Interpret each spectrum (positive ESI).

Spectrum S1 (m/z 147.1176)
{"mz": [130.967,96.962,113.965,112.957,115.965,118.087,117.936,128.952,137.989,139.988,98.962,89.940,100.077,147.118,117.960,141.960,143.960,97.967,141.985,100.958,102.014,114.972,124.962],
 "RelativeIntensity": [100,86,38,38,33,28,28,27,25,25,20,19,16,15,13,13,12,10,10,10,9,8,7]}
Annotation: Best ion formula, uncertain: C11H15+. This ion alone may not settle the call. Some main peaks are unassigned, so the spectrum may be mixed.

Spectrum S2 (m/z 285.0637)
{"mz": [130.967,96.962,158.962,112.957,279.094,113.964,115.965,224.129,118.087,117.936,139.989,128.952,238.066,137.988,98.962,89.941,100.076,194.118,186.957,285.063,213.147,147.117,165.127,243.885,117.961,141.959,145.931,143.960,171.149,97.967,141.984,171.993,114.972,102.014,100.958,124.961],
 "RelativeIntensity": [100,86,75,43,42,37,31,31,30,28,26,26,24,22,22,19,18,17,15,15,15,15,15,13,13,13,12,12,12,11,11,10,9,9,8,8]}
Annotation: Not annotated.

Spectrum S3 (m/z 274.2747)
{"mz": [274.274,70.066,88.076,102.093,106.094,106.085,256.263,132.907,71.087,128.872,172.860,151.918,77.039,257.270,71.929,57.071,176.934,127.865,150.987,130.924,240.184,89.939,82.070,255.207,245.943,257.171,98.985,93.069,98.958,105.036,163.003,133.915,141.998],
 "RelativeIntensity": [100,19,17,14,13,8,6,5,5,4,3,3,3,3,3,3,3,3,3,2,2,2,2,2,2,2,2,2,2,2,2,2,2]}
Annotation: Composition C16H36NO2+; not identified further.

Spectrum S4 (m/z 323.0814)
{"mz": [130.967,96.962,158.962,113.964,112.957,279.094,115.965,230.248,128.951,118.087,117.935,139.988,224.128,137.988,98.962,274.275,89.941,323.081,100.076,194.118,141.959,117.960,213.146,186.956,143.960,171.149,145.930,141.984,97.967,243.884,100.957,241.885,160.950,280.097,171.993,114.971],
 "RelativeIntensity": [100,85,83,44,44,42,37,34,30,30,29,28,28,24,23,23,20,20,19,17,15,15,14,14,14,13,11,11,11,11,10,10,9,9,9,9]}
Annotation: Neutral losses: CO2 to 279.094. By mass alone: 118.087 C5H12NO2+.

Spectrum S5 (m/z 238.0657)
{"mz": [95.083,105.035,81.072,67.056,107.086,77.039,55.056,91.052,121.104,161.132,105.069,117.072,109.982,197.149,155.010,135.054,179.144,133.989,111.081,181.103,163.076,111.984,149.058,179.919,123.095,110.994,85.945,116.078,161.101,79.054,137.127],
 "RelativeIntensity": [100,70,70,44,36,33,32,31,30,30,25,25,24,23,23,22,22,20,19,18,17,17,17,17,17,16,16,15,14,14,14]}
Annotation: By mass alone: 107.086 C8H11+, 81.072 C6H9+, 79.054 C6H7+, 77.039 C6H5+.

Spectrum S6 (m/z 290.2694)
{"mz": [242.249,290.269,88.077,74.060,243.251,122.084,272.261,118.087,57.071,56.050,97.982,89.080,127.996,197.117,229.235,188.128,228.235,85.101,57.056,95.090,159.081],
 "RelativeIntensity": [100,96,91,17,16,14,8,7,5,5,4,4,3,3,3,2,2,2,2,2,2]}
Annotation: Best ion formula, uncertain: C16H36NO3+.
Structure candidates for C16H36NO3 [M]+, most likely first: 43% dodecyl-hydroxy-bis(2-hydroxyethyl)azanium, CCCCCCCCCCCC[N+](O)(CCO)CCO; 57% none of these

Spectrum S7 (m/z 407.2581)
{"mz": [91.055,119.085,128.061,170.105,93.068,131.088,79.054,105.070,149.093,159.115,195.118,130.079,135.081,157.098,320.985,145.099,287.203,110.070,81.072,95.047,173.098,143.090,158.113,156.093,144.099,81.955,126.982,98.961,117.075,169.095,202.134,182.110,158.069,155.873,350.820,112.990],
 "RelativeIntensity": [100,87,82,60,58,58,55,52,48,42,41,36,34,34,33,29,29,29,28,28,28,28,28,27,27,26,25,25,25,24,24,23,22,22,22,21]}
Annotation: Best ion formula, uncertain: C27H35O3+. Some main peaks are unassigned, so the spectrum may be mixed.

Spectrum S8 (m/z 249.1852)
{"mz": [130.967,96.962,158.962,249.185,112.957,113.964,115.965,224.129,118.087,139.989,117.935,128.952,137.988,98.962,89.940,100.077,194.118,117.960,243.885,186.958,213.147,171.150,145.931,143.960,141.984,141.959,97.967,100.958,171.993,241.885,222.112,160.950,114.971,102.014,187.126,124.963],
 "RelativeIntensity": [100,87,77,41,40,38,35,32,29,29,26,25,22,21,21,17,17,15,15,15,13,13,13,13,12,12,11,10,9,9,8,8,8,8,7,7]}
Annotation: Best ion formula, uncertain: C16H25O2+. This scan alone may not settle the call. Some main peaks are unassigned, so the spectrum may be mixed.
